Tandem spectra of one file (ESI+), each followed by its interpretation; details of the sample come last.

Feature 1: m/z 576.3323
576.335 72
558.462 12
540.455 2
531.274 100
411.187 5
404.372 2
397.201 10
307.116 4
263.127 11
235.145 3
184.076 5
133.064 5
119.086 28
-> Neutral losses: C2H7N to 531.274. Small ions: 119.086 C9H11+. It comes off at 2.6 min.

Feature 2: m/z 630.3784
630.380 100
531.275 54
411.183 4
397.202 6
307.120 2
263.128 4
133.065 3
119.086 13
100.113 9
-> Small ions: 119.086 C9H11+, 100.113 C6H14N+. Ranked ion formulas (unconfirmed): C39H52NO6+ (97% of fragment height). It comes off at 2.6 min.

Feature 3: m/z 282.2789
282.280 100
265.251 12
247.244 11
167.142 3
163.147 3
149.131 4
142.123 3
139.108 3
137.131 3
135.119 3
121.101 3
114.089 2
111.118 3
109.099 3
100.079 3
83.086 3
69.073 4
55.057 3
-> Ion formula C18H36NO+; adduct and structure open. It comes off at 2.7 min.

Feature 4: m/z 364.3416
364.342 40 C20H46NO4+ (precursor)
347.316 37 C20H43O4+ (NH3 lost)
151.096 100 C6H15O4+
133.085 9
89.060 23
-> [M+NH4]+ of C20H42O4; probably 2-[2-(2-tetradecoxyethoxy)ethoxy]ethanol, CCCCCCCCCCCCCCOCCOCCOCCO or a near isomer. Class: Organooxygen compounds. It comes off at 2.7 min.
Candidates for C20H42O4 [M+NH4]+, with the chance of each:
2-[2-(2-tetradecoxyethoxy)ethoxy]ethanol, CCCCCCCCCCCCCCOCCOCCOCCO: 0.72
something else: 0.28

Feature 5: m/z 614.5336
614.534 38 C36H72NO6+ (precursor)
597.507 55 C36H69O6+ (NH3 lost)
579.494 85
561.490 37 C36H65O4+ (2 H2O + NH3 lost)
554.264 5
437.386 3
423.383 4
407.385 4
405.367 3
401.348 3
317.270 75 C18H37O4+
299.257 26 C18H35O3+
281.248 100 C18H33O2+
280.235 5
279.229 5
263.236 27 C18H31O+
245.227 15 C18H29+
155.106 3
-> Ion C36H72NO6+, likely [M+NH4]+ of C36H68O6; structure open. It comes off at 2.7 min.

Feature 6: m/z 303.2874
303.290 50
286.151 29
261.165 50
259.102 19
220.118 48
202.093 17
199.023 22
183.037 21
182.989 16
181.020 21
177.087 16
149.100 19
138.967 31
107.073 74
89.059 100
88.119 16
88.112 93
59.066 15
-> Small ions: 88.112 C5H14N+. It comes off at 2.8 min.

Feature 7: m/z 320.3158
320.318 42 C18H42NO3+ (precursor)
303.291 100 C18H39O3+ (NH3 lost)
237.174 3
200.060 5
107.071 97 C4H11O3+
98.978 3
89.061 36
85.100 2
71.089 2
57.072 4
-> Tentative composition C18H42NO3+. This scan alone may not settle the call. It comes off at 2.8 min.
Candidates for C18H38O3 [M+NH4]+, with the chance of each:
2-(2-tetradecoxyethoxy)ethanol, CCCCCCCCCCCCCCOCCOCCO: 0.34
something else: 0.66

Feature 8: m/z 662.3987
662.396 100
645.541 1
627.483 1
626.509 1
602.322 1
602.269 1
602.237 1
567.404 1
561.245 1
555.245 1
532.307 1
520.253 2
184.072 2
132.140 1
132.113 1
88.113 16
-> Small ions: 132.113 C5H14N3O+, 88.113 C5H14N+. It comes off at 2.9 min.

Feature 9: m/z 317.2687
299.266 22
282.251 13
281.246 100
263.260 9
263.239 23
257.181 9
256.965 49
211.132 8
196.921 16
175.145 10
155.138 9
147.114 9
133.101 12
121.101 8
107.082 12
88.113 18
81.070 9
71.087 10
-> Ion formula C18H37O4+; adduct and structure open. It comes off at 2.9 min.

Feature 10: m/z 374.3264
374.326 30 C21H44NO4+ (precursor)
357.297 100
339.289 79 C21H39O3+ (H2O + NH3 lost)
283.263 10 C18H35O2+ (C3H9NO2 lost)
265.252 56 C18H33O+
247.241 25 C18H31+
165.162 3
149.131 4
135.117 8 C10H15+
121.101 9 C9H13+
109.100 3
97.103 3
95.086 3
88.111 2
83.087 3
-> Ion formula C21H44NO4+; adduct and structure open. This ion alone may not settle the call. It comes off at 2.9 min.

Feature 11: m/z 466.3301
466.329 100 C23H49NO6P+ (precursor)
449.375 1
449.347 1
449.100 1
448.319 12 C23H47NO5P+ (H2O lost)
431.352 3
423.290 2 C21H44O6P+ (C2H5N lost)
413.340 1
403.352 2
392.291 3 C20H43NO4P+ (C3H6O2 lost)
385.339 1
312.325 13
294.316 25 C20H40N+
239.146 1
155.013 1
133.083 1
-> Ion C23H49NO6P+, likely [M+H]+ of C23H48NO6P; structure open. Class: Glycerophospholipids. This scan alone may not settle the call. It comes off at 2.9 min.
Candidates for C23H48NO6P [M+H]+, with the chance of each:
CCCCCCCCC=CCCCCCCCCNCCOP(=O)(O)OCC(O)CO (in silico): 0.09
CCCCCCCCC=CCCCCCCCCC(CN)OP(=O)(O)OCC(O)CO: 0.05
something else: 0.86

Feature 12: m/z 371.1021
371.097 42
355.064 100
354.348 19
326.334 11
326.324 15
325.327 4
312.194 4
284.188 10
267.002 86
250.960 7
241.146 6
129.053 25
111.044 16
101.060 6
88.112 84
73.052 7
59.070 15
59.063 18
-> Small ions: 101.060 C5H9O2+, 88.112 C5H14N+. It comes off at 2.9 min.

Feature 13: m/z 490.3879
490.388 100 C30H52NO4+ (precursor)
473.356 8
455.330 22
447.300 5
427.356 3 C29H47O2+ (CH5NO2 lost)
310.200 1
305.172 4
245.134 2 C19H17+
187.145 4
149.018 2
100.113 52 C6H14N+
88.116 13
83.089 4
-> Tentative composition C30H52NO4+. This scan alone may not settle the call. It comes off at 2.9 min.

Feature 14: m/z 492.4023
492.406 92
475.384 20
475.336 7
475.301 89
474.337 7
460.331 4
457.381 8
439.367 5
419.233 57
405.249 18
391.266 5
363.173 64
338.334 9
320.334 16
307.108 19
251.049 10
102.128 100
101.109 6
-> Ion formula C28H55NNaO4+; adduct and structure open. This ion alone may not settle the call. It comes off at 2.9 min.

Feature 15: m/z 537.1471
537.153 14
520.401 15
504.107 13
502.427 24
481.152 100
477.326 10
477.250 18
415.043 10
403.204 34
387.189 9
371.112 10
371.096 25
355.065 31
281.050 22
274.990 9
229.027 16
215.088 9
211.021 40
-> Reads as siloxane background ion. This scan alone may not settle the call. It comes off at 2.9 min.

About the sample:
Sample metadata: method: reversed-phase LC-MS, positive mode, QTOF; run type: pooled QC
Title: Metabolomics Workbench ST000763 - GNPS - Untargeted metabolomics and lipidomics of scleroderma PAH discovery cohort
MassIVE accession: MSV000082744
